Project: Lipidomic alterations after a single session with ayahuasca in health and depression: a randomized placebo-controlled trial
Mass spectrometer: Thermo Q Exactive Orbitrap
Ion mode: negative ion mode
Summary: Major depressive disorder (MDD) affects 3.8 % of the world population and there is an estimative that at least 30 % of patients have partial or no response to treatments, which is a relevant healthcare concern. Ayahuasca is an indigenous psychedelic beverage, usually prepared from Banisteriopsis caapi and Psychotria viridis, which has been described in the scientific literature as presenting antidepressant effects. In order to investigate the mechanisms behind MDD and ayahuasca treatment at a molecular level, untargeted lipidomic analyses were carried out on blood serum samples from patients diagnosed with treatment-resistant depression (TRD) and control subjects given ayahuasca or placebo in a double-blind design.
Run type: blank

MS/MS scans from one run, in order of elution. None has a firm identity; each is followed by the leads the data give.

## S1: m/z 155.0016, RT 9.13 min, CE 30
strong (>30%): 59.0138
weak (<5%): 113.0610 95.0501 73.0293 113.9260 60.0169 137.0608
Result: Ion formula probably C3H7O5S-. This spectrum alone may not be enough to confirm it. (p = 0.84).
Peaks:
- m/z 59.0138 C2H3O2- (CH4O3S lost)
Structure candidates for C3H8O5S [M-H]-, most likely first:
- LLQ, O=S(=O)(O)CC(O)CO (0.45)
- 2,2-dihydroxypropane-1-sulfonic acid, CC(O)(O)CS(=O)(=O)O (0.03)
- other (0.52)

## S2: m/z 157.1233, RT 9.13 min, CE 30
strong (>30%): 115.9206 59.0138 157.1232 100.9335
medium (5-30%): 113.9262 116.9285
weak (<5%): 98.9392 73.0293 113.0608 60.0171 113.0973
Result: Ion formula probably C9H17O2-. Much of the strong signal is not assigned to this ion.

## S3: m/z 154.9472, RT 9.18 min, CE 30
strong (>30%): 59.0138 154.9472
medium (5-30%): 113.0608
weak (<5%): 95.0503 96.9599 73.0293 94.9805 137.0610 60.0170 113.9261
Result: Unassigned. The spectrum may be mixed.

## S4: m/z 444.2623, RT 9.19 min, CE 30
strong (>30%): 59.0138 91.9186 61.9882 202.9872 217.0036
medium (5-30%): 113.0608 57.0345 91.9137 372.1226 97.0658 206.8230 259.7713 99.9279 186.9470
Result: Fragments with one fitting formula: 113.0608 C6H9O2-, 97.0658 C6H9O-, 59.0138 C2H3O2-, 57.0345 C3H5O-.

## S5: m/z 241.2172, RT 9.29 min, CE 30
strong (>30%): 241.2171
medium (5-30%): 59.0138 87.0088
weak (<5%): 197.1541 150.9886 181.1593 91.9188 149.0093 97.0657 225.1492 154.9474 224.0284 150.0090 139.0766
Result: Ion formula probably C15H29O2-.

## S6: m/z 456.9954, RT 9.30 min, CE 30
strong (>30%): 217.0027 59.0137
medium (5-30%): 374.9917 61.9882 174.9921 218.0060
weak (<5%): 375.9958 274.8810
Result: Likely metal adduct ion. (p = 0.57)

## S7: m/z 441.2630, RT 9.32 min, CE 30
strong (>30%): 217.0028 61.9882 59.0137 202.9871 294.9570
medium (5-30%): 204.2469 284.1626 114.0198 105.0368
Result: Fragments with one fitting formula: 114.0198 C4H4NO3-, 59.0137 C2H3O2-.

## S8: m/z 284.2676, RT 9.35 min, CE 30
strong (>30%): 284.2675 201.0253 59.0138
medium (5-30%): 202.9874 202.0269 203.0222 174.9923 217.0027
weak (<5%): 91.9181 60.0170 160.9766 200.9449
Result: Composition C18H35O2-; not identified further. What was isolated is the M+1 isotope of that ion.

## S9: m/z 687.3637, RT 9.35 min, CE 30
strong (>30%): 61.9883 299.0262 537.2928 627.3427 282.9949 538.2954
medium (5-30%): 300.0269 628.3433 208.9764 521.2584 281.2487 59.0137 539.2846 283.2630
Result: Neutral losses: C2H4O2 to 627.3427. Fragments with one fitting formula: 59.0137 C2H3O2-.

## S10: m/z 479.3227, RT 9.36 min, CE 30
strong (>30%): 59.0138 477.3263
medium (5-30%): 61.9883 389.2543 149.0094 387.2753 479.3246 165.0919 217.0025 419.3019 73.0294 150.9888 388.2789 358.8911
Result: Neutral losses: C2H4O2 to 419.3019. Fragments with one fitting formula: 73.0294 C3H5O2-, 59.0138 C2H3O2-.

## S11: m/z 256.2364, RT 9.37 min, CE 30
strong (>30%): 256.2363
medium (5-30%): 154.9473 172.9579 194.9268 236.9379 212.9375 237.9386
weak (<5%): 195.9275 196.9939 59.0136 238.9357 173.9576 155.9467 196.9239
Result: Composition C16H31O2-; not identified further. What was isolated is the M+1 isotope of that ion.

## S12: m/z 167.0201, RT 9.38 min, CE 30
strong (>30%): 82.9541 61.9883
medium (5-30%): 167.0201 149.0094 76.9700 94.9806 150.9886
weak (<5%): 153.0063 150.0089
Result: Likely magnesium adduct ion: MgC3H10NO3Cl-. (p = 0.72)

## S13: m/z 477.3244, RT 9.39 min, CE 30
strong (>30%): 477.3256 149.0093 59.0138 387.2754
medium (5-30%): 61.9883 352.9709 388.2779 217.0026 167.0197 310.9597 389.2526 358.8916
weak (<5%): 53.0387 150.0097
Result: Fragments with one fitting formula: 59.0138 C2H3O2-.

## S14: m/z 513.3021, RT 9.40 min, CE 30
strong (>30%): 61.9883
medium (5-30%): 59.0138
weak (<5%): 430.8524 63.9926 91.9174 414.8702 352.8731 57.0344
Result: Ranked ion formulas (unconfirmed): C22H45N2O11-, score 0.21. Fragments with one fitting formula: 59.0138 C2H3O2-.

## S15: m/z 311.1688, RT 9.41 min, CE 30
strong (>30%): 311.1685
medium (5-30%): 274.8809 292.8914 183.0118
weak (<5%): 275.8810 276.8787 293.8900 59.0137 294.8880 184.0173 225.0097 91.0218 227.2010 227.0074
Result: Ion C17H27O3S-, likely [M-H]- of C17H28O3S; structure open.
